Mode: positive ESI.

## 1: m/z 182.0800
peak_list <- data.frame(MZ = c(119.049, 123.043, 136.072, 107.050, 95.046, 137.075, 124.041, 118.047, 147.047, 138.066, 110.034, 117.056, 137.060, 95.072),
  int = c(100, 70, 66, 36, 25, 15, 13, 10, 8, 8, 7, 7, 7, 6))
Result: The ion is C9H12NO3+. This scan alone may not settle the call. Observed at 18 s.
Peak assignments: 119.049 = C8H7O+ (loss of CH5NO2); 123.043 = C7H7O2+ (loss of C2H5NO); 137.060 = C8H9O2+ (loss of CH3NO)

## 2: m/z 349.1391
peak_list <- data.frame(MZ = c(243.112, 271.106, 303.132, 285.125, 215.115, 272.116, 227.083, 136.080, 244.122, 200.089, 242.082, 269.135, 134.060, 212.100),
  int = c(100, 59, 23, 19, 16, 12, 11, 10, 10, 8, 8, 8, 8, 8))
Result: Tentative composition C17H21N2O6+. Observed at 178 s.
Peak assignments: 134.060 = C8H8NO+; 227.083 = C13H11N2O2+ (loss of C4H10O4); 242.082 = C14H12NO3+ (loss of C3H9NO3); 243.112 = C14H15N2O2+ (loss of C3H6O4); 271.106 = C15H15N2O3+ (loss of C2H6O3); 285.125 = C16H17N2O3+ (loss of CH2O2 + H2O); 303.132 = C16H19N2O4+ (loss of CH2O2)

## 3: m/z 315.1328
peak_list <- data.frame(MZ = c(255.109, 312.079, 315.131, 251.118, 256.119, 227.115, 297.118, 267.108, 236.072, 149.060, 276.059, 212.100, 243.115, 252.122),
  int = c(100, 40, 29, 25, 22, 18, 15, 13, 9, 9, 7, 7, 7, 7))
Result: C17H19N2O4+; most likely C17H18N2O4 as [M+H]+. No structure assigned. Much of the strong signal is not assigned to this ion. Observed at 159 s.

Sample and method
Source given for the study: animalia
Instrument: maXis
Preparation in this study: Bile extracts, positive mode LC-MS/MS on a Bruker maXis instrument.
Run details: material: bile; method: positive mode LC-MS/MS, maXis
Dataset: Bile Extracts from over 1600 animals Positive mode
Keywords: Bile Acids, Animals, Bile Salts
Repository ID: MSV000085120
